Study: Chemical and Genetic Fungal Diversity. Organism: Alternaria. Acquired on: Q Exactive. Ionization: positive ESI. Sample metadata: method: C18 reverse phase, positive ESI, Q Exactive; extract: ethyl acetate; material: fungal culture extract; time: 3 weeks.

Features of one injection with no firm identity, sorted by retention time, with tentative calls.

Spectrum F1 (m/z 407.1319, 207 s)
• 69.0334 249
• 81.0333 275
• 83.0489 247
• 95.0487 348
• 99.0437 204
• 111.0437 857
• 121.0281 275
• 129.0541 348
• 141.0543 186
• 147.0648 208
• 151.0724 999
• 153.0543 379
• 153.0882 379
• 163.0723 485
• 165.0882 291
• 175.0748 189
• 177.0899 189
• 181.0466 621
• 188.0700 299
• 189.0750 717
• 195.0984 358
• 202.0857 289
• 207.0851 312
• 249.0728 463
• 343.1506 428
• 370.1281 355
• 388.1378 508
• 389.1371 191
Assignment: By mass alone: 153.0543 C8H9O3+, 147.0648 C6H11O4+, 141.0543 C7H9O3+, 129.0541 C6H9O3+, 111.0437 C6H7O2+, 99.0437 C5H7O2+, 95.0487 C6H7O+, 83.0489 C5H7O+, 81.0333 C5H5O+, 69.0334 C4H5O+. No formula scored well. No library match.

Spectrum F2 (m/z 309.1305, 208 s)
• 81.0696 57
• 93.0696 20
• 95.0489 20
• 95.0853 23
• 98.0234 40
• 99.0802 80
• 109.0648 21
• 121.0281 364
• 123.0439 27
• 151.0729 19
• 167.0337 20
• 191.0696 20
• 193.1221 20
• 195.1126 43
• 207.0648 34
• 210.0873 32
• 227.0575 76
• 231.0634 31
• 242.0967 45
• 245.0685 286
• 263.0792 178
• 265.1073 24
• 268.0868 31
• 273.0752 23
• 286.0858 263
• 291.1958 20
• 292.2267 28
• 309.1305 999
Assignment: Ion formula probably C14H22NaO6+. This ion alone may not settle the call.

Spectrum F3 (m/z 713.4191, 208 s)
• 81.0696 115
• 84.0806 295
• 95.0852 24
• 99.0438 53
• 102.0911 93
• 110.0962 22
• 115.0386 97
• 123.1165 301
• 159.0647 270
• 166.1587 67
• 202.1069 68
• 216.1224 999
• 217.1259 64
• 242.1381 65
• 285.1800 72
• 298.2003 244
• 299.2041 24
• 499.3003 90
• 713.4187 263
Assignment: Ion formula probably C36H61N2O12+.
Annotated peaks: 713.4187 C36H61N2O12+ precursor; 499.3003 C25H43N2O8+; 298.2003 C16H28NO4+; 285.1800 C14H25N2O4+; 242.1381 C12H20NO4+; 216.1224 C10H18NO4+; 202.1069 C9H16NO4+; 166.1587 C11H20N+; 159.0647 C7H11O4+; 123.1165 C9H15+; 115.0386 C5H7O3+; 102.0911 C5H12NO+; 99.0438 C5H7O2+; 84.0806 C5H10N+; 81.0696 C6H9+

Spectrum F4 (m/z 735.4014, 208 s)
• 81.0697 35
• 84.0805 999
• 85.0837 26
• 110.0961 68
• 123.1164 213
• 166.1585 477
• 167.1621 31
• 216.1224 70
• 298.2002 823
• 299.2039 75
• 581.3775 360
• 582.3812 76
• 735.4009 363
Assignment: By mass alone: 166.1585 C11H20N+, 123.1164 C9H15+, 110.0961 C7H12N+, 84.0805 C5H10N+. No formula scored well. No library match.

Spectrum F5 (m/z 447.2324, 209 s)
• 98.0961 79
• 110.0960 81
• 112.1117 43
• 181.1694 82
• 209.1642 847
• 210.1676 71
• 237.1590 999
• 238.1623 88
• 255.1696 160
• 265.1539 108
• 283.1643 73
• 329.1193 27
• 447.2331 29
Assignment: Ranked ion formulas (unconfirmed): C20H35N2O9+ 0.76. If right, neutral C20H34N2O9, [M+H]+. Under C20H35N2O9+: fragments: 283.1643 C14H23N2O4+, 265.1539 C14H21N2O3+, 255.1696 C13H23N2O3+, 237.1590 C13H21N2O2+, 209.1642 C12H21N2O+, 181.1694 C11H21N2+, 112.1117 C7H14N+, 110.0960 C7H12N+, 98.0961 C6H12N+. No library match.

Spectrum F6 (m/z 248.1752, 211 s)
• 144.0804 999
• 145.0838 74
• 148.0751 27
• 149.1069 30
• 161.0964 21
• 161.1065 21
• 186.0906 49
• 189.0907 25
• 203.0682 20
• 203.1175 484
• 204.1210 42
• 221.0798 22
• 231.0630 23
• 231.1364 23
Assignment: [M+NH4]+ of C14H18N2O; a weak lead is tryptamine-C4:0, CCCC(=O)NCCc1c[nH]c2ccccc12 or something close to it. Likely class: Indoles and derivatives.
Possible structures for C14H18N2O [M+NH4]+ (probability): tryptamine-C4:0, CCCC(=O)NCCc1c[nH]c2ccccc12 (18%); something else (82%)
Annotated peaks: 203.1175 C12H15N2O+ loss of C2H7N; 144.0804 C10H10N+

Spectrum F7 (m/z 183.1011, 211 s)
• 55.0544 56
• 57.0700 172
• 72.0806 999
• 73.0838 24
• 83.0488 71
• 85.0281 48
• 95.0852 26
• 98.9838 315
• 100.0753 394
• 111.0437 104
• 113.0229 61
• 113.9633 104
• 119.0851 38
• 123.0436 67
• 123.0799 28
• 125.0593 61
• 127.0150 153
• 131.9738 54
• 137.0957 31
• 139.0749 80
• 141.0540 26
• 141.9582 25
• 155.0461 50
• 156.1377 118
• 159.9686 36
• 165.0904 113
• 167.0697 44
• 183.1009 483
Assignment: The ion is C10H15O3+. Much of the strong signal is not assigned to this ion.

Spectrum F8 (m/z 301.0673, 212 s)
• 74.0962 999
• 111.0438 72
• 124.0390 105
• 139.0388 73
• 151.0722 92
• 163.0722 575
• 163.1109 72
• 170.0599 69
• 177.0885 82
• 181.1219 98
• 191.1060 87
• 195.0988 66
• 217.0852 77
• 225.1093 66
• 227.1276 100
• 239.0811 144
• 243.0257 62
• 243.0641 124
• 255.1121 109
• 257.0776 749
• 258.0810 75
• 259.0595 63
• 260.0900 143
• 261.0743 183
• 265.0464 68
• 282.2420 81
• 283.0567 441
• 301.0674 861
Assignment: Likely formula C14H14O6 ([M+Na]+, ion C14H14NaO6+).

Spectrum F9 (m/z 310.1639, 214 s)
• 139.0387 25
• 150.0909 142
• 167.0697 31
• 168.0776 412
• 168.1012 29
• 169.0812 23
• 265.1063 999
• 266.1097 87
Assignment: Likely formula C16H20O5 ([M+NH4]+, ion C16H24NO5+).
Annotated peaks: 265.1063 C14H17O5+ loss of C2H7N; 168.0776 C9H12O3+•; 150.0909 C9H12NO+

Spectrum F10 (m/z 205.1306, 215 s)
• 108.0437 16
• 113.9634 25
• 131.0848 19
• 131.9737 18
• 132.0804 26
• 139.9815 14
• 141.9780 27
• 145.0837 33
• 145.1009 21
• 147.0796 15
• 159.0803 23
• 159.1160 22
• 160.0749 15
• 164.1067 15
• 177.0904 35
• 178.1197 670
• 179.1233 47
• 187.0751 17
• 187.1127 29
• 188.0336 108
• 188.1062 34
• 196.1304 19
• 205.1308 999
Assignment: The ion is C10H18N2NaO+. This scan alone may not settle the call.
Annotated peaks: 205.1308 C10H18N2NaO+ precursor; 178.1197 C9H17NNaO+ loss of HCN

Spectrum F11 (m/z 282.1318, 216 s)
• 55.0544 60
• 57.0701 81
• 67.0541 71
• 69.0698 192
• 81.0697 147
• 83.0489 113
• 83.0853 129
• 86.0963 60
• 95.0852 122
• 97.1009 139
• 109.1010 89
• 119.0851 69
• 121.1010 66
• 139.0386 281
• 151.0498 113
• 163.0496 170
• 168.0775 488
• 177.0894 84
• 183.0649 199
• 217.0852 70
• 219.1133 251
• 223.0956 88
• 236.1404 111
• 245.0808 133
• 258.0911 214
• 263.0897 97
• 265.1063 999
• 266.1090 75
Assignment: Ion formula probably C14H20NO5+. This scan alone may not settle the call.
Possible structures for C14H16O5 [M+NH4]+ (probability): COc1cc(C(C)C2OC(=O)C=C2C)oc(=O)c1C (31%); something else (69%)
Annotated peaks: 265.1063 C14H17O5+ loss of NH3; 223.0956 C12H15O4+ loss of C2H5NO; 217.0852 C13H13O3+ loss of CH7NO2; 183.0649 C9H11O4+ loss of C5H9NO; 168.0775 C9H12O3+•; 139.0386 C7H7O3+; 119.0851 C9H11+; 109.1010 C8H13+; 97.1009 C7H13+; 95.0852 C7H11+; 83.0853 C6H11+; 83.0489 C5H7O+; 81.0697 C6H9+; 69.0698 C5H9+; 67.0541 C5H7+; 57.0701 C4H9+; 55.0544 C4H7+

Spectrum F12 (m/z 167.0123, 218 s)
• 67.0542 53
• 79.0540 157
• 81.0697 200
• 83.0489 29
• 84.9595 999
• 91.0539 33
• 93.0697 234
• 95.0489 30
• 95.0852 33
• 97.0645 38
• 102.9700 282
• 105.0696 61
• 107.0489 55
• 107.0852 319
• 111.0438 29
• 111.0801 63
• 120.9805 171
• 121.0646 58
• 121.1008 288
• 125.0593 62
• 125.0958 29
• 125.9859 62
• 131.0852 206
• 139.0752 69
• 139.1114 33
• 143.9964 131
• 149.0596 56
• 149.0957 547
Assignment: Likely inorganic or metal-containing ion. This scan alone may not settle the call.

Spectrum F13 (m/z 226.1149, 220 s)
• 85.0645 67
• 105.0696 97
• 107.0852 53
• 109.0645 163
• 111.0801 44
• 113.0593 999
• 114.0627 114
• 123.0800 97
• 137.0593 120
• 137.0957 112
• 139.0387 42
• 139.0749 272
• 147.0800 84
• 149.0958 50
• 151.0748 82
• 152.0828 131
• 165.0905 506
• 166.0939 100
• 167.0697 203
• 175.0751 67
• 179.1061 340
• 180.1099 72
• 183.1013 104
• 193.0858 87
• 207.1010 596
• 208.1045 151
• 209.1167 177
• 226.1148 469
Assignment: Likely formula C12H16O4 ([M+H]+, ion C12H17O4+). The selected precursor is its M+1 isotope peak.

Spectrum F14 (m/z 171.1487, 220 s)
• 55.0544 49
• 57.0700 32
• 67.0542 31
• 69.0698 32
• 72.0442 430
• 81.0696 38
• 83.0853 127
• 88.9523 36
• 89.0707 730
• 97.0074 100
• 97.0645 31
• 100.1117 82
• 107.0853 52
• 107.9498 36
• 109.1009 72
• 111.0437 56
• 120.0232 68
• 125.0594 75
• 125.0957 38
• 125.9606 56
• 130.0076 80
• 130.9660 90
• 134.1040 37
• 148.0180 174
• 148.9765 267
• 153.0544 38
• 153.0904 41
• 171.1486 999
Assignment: [M+H]+ of C9H18N2O; a weak lead is 3-Cyclohexyl-1,1-dimethylurea, CN(C)C(=O)NC1CCCCC1 or something close to it.
Possible structures for C9H18N2O [M+H]+ (probability): 3-Cyclohexyl-1,1-dimethylurea, CN(C)C(=O)NC1CCCCC1 (48%); something else (52%)
Annotated peaks: 171.1486 C9H19N2O+ precursor; 125.0957 C8H13O+ loss of CH6N2; 109.1009 C8H13+ loss of CH6N2O; 107.0853 C8H11+ loss of CH8N2O; 100.1117 C6H14N+ loss of C3H5NO; 97.0645 C6H9O+ loss of C3H10N2; 89.0707 C3H9N2O+ loss of C6H10; 83.0853 C6H11+ loss of C3H8N2O; 81.0696 C6H9+ loss of C3H10N2O; 72.0442 C3H6NO+ loss of C6H13N; 69.0698 C5H9+; 67.0542 C5H7+; 57.0700 C4H9+; 55.0544 C4H7+

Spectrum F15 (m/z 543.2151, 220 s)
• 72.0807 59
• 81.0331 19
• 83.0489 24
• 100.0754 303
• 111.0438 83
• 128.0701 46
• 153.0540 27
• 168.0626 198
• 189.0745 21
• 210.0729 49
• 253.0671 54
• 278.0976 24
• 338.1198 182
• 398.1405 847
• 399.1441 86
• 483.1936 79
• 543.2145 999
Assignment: Ion formula probably C22H36N2NaO12+. This ion alone may not settle the call.
Annotated peaks: 543.2145 C22H36N2NaO12+ precursor; 483.1936 C20H32N2NaO10+ loss of C2H4O2; 398.1405 C16H25NNaO9+; 338.1198 C14H21NNaO7+; 253.0671 C10H14NaO6+; 210.0729 C8H13NNaO4+; 168.0626 C6H11NNaO3+; 128.0701 C6H10NO2+; 111.0438 C6H7O2+; 100.0754 C5H10NO+; 72.0807 C4H10N+

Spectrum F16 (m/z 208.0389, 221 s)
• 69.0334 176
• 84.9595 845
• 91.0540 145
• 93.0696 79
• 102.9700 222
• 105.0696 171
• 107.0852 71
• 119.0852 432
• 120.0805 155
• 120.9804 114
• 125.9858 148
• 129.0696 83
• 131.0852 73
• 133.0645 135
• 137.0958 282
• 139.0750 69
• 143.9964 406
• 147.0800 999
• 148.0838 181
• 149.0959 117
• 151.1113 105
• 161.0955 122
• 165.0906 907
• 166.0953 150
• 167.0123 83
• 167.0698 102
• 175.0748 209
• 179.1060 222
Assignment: By mass alone: 129.0696 C10H9+, 69.0334 C4H5O+. No formula scored well. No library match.

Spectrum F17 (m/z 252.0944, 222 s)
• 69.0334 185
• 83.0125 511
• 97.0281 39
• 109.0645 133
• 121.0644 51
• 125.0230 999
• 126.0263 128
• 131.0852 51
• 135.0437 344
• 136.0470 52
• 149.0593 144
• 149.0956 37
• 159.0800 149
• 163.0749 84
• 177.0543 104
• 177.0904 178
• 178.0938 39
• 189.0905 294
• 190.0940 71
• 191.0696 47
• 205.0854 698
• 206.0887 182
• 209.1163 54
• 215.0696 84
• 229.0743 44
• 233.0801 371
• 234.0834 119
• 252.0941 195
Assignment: By mass alone: 125.0230 C6H5O3+, 83.0125 C4H3O2+, 69.0334 C4H5O+. No formula scored well. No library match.

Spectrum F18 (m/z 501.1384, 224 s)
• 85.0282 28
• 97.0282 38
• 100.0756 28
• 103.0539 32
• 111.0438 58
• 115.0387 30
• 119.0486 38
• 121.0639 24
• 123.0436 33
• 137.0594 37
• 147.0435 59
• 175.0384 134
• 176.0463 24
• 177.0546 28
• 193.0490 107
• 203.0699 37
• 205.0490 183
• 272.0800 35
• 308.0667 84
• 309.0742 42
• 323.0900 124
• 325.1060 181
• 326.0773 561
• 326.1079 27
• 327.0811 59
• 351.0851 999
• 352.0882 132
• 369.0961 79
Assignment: Likely formula C25H24O11 ([M+H]+, ion C25H25O11+).
Annotated peaks: 369.0961 C20H17O7+; 351.0851 C20H15O6+; 326.0773 C18H14O6+•; 325.1060 C19H17O5+; 323.0900 C19H15O5+; 309.0742 C18H13O5+; 205.0490 C11H9O4+; 193.0490 C10H9O4+; 175.0384 C10H7O3+; 147.0435 C9H7O2+; 111.0438 C6H7O2+

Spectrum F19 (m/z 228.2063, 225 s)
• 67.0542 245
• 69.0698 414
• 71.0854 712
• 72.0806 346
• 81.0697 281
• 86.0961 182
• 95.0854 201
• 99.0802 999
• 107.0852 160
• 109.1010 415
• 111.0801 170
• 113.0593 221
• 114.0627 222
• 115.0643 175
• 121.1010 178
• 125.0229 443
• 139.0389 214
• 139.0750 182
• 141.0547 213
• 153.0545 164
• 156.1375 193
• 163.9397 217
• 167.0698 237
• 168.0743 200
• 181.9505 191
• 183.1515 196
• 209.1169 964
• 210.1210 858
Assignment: The ion is C12H26N3O+. This scan alone may not settle the call.
